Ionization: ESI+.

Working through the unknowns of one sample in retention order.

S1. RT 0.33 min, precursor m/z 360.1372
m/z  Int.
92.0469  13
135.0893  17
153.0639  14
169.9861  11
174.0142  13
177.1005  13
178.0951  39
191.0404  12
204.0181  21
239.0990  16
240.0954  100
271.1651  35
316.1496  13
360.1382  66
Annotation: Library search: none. No formula scored well.

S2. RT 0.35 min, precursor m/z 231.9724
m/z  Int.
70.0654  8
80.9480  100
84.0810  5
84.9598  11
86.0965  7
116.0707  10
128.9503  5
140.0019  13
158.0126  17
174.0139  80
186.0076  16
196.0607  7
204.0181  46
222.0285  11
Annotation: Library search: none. No formula scored well.

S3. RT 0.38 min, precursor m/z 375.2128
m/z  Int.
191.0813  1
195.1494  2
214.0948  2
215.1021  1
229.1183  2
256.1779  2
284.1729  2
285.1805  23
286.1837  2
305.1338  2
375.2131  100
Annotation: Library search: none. Ranked ion formulas (unconfirmed): C17H31N2O7+ (88% of fragment height). The first would be C17H30N2O7 as [M+H]+. Assuming C17H31N2O7+: fragments: 305.1338 C12H21N2O7+, 285.1805 C14H25N2O4+, 229.1183 C10H17N2O4+, 215.1021 C9H15N2O4+, 195.1494 C11H19N2O+, 191.0813 C10H11N2O2+.

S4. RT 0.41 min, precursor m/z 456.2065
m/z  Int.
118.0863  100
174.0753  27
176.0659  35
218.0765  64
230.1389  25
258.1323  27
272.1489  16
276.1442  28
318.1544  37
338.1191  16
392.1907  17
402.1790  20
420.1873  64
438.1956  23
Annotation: Ion C18H34NO12+, likely [M+H]+ of C18H33NO12; structure open. This scan alone may not settle the call. Confidence 0.90.
Possible structures for C18H33NO12 [M+H]+ (probability): CC(C)CC(NCC1(O)OC(CO)C(OC2OC(CO)C(O)C(O)C2O)C1O)C(=O)O, p=9% | CC(C)CC(NCC1(O)OCC(O)C(OC2OC(CO)C(O)C(O)C2O)C1O)C(=O)O, p=7% | other, p=84%
Peaks: 438.1956: C18H32NO11+ (H2O lost) | 420.1873: C18H30NO10+ (2 H2O lost) | 392.1907: C17H30NO9+ (CH2O2 + H2O lost) | 318.1544: C14H24NO7+ | 276.1442: C12H22NO6+ | 272.1489: C13H22NO5+ | 230.1389: C11H20NO4+ | 174.0753: C7H12NO4+ | 118.0863: C5H12NO2+

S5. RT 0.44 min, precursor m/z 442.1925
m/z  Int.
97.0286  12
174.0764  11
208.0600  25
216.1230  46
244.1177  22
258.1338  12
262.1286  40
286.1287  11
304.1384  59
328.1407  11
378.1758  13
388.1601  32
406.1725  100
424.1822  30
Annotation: Ion formula probably C17H32NO12+. Confidence 0.87.
Possible structures for C17H31NO12 [M+H]+ (probability): CC(=O)NC1C(O)CC(O)(CC2(O)COC(CO)C(O)C2O)OC1C(O)C(O)CO, p=4% | CC(=O)NC1C(O)CC(O)(OCC2OC(C)C(O)C(O)C2O)OC1C(O)C(O)CO, p=4% | CC(=O)NC1C(O)C(C2OC(CO)C(O)C(O)C2O)C(C)(O)OC1C(O)C(O)CO, p=3% | other, p=89%
Peaks: 424.1822: C17H30NO11+ (H2O lost) | 406.1725: C17H28NO10+ (2 H2O lost) | 388.1601: C17H26NO9+ (3 H2O lost) | 378.1758: C16H28NO9+ (CH2O2 + H2O lost) | 328.1407: C15H22NO7+ | 304.1384: C13H22NO7+ | 262.1286: C11H20NO6+ | 258.1338: C12H20NO5+ | 244.1177: C11H18NO5+ | 216.1230: C10H18NO4+ | 208.0600: C10H10NO4+ | 174.0764: C7H12NO4+ | 97.0286: C5H5O2+

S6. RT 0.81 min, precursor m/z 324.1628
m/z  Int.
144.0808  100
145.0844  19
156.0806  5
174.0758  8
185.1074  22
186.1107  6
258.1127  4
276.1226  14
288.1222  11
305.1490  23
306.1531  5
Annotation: Ion formula probably C16H23N2O5+. The selected precursor is its M+1 isotope peak. Confidence 0.61.

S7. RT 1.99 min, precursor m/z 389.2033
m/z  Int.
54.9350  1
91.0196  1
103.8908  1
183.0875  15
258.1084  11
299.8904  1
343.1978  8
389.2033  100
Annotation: Ion formula probably C16H29N4O7+. Confidence 0.70.
Peaks: 389.2033: precursor | 343.1978: C15H27N4O5+ (CH2O2 lost) | 258.1084: C10H16N3O5+ | 183.0875: C7H11N4O2+

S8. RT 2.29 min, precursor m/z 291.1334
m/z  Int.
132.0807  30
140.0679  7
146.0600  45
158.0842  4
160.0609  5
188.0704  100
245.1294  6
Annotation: Ion C15H19N2O4+, likely [M+H]+ of C15H18N2O4; structure open. Confidence 0.99.
Possible structures for C15H18N2O4 [M+H]+ (probability): CC(CC(=O)O)NC(Cc1c[nH]c2ccccc12)C(=O)O, p=18% | COC(=O)C(C)NC(Cc1c[nH]c2ccccc12)C(=O)O (in silico), p=9% | other, p=73%
Peaks: 245.1294: C14H17N2O2+ (CH2O2 lost) | 188.0704: C11H10NO2+ | 160.0609: C6H10NO4+ | 146.0600: C9H8NO+ | 132.0807: C9H10N+

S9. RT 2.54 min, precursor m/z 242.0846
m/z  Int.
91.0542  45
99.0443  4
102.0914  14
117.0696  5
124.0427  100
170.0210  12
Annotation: Ion formula probably C11H16NO3S+. Another ion of the same compound would help confirm this. Confidence 0.61.
Peaks: 124.0427: C3H10NO2S+ | 117.0696: C9H9+ | 102.0914: C5H12NO+ | 99.0443: C5H7O2+ | 91.0542: C7H7+

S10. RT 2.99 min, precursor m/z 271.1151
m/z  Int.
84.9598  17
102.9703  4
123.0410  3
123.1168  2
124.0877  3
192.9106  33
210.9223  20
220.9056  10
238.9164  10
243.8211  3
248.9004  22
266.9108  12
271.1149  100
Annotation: Reads as inorganic or metal-containing ion. Confidence 0.80.

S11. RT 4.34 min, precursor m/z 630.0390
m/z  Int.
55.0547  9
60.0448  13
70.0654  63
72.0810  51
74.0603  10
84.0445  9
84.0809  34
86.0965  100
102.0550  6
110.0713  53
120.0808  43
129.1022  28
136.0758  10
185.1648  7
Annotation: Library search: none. No formula scored well. Small ions: 136.0758 C8H10NO+, 129.1022 C6H13N2O+, 120.0808 C8H10N+, 110.0713 C5H8N3+, 102.0550 C4H8NO2+, 86.0965 C5H12N+, 84.0809 C5H10N+, 84.0445 C4H6NO+, 74.0603 C3H8NO+, 72.0810 C4H10N+, 70.0654 C4H8N+, 60.0448 C2H6NO+, 55.0547 C4H7+. Often a marker: 120.0808 (phenylalanine immonium), 110.0713 (histidine immonium), 86.0965 (leucine or isoleucine immonium); isomers are possible.

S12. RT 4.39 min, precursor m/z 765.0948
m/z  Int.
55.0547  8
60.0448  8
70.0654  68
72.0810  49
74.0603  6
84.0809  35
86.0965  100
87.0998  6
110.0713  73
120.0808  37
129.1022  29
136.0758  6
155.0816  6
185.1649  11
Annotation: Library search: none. No formula scored well. Small ions: 155.0816 C7H11N2O2+, 136.0758 C8H10NO+, 129.1022 C6H13N2O+, 120.0808 C8H10N+, 110.0713 C5H8N3+, 86.0965 C5H12N+, 84.0809 C5H10N+, 74.0603 C3H8NO+, 72.0810 C4H10N+, 70.0654 C4H8N+, 60.0448 C2H6NO+, 55.0547 C4H7+. Often a marker: 120.0808 (phenylalanine immonium), 110.0713 (histidine immonium), 86.0965 (leucine or isoleucine immonium); isomers are possible.

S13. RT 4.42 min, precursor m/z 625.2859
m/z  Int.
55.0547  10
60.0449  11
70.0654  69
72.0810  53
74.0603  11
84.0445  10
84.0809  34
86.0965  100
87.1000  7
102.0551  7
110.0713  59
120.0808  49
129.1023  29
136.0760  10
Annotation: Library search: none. No formula scored well. Small ions: 136.0760 C8H10NO+, 129.1023 C6H13N2O+, 120.0808 C8H10N+, 110.0713 C5H8N3+, 102.0551 C4H8NO2+, 86.0965 C5H12N+, 84.0809 C5H10N+, 84.0445 C4H6NO+, 74.0603 C3H8NO+, 72.0810 C4H10N+, 70.0654 C4H8N+, 60.0449 C2H6NO+, 55.0547 C4H7+. Often a marker: 120.0808 (phenylalanine immonium), 110.0713 (histidine immonium), 86.0965 (leucine or isoleucine immonium); isomers are possible.

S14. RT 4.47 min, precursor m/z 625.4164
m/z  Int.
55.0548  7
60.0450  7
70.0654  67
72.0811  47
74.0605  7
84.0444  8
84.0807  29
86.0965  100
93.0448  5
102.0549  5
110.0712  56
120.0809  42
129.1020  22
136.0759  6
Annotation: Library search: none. Ranked ion formulas (unconfirmed): C32H57N4O8+ (92% of fragment height). Small ions: 136.0759 C8H10NO+, 120.0809 C8H10N+, 110.0712 C5H8N3+, 102.0549 C4H8NO2+, 93.0448 C5H5N2+, 86.0965 C5H12N+, 84.0807 C5H10N+, 84.0444 C4H6NO+, 74.0605 C3H8NO+, 72.0811 C4H10N+, 70.0654 C4H8N+, 60.0450 C2H6NO+, 55.0548 C4H7+. Often a marker: 120.0809 (phenylalanine immonium), 110.0712 (histidine immonium), 86.0965 (leucine or isoleucine immonium); isomers are possible.

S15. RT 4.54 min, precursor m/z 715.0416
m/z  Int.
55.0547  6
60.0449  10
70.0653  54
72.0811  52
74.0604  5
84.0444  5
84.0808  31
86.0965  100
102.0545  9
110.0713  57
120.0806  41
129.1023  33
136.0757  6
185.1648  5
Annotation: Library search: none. No formula scored well. Small ions: 136.0757 C8H10NO+, 129.1023 C6H13N2O+, 120.0806 C8H10N+, 110.0713 C5H8N3+, 102.0545 C4H8NO2+, 86.0965 C5H12N+, 84.0808 C5H10N+, 74.0604 C3H8NO+, 72.0811 C4H10N+, 70.0653 C4H8N+, 60.0449 C2H6NO+, 55.0547 C4H7+. Often a marker: 120.0806 (phenylalanine immonium), 110.0713 (histidine immonium), 86.0965 (leucine or isoleucine immonium); isomers are possible.
